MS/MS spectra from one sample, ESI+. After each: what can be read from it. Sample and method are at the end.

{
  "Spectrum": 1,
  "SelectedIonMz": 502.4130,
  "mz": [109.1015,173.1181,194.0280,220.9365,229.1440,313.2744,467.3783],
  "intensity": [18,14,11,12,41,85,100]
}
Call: Mass differences fit H2O + NH3 to 467.3783. Small ions: 109.1015 C8H13+. Formula: undetermined. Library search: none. tR 21.6 min. CE 25.

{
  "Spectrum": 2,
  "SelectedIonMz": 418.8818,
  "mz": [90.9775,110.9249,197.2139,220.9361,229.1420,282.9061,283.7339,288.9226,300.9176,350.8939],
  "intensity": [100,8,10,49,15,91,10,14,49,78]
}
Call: Reads as inorganic or metal-containing ion. Estimated probability 0.80. tR 21.6 min. CE 25.

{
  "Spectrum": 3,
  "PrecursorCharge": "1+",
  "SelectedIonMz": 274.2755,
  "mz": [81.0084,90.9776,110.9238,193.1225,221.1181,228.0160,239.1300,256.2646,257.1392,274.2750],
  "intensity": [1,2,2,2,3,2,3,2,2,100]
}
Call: Tentative composition C16H36NO2+. The spectrum may be mixed. tR 21.6 min. CE 25.

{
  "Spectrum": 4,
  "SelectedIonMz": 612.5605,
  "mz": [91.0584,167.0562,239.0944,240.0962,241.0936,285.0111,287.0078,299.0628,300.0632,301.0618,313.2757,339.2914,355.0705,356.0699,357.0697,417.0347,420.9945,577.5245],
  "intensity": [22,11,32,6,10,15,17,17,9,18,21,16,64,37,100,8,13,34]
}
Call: Composition C37H74NO5+; not identified further. Much of the strong signal is not assigned to this ion. The spectrum may be mixed. tR 21.6 min. CE 25.

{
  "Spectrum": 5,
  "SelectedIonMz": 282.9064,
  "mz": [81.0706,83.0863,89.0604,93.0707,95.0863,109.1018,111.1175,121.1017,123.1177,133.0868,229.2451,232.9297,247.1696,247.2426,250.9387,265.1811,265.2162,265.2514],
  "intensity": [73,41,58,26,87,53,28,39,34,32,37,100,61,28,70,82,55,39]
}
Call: Small ions: 81.0706 C6H9+. Formula: undetermined. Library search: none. The spectrum may be mixed. tR 21.6 min. CE 25.

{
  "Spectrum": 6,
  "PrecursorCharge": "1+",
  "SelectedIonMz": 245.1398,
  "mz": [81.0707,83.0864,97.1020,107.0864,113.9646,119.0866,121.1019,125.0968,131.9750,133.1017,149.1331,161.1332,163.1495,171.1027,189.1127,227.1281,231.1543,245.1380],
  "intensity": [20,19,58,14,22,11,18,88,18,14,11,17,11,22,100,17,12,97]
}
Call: Small ions: 171.1027 C9H15O3+, 125.0968 C8H13O+, 107.0864 C8H11+, 97.1020 C7H13+, 83.0864 C6H11+, 81.0707 C6H9+. Formula: undetermined. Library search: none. The spectrum may be mixed. tR 21.6 min. CE 25.

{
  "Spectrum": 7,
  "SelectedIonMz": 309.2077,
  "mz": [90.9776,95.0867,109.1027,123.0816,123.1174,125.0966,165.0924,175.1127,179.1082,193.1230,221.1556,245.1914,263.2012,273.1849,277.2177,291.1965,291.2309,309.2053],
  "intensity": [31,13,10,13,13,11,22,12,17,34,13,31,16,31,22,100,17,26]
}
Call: Composition C18H29O4+; not identified further. tR 21.6 min. CE 25.

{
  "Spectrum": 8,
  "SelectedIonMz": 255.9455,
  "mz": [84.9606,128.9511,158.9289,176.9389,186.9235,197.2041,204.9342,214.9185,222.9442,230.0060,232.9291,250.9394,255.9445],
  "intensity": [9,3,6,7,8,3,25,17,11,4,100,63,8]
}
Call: Reads as inorganic or metal-containing ion. Estimated probability 0.80. tR 21.6 min. CE 25.

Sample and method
Source: Mus musculus
MS platform: Thermo Q Exactive Plus Orbitrap
Run details: genotype: LBP overexpression knock-in (LBP KI/KI); time: 16 weeks; treatment: high-fat diet; method: positive mode, reversed phase C18; material: liver; chromatography: Reversed phase; ACQUITY UPLC CSH C18 (100 x 2.1mm,1.7um)
Title: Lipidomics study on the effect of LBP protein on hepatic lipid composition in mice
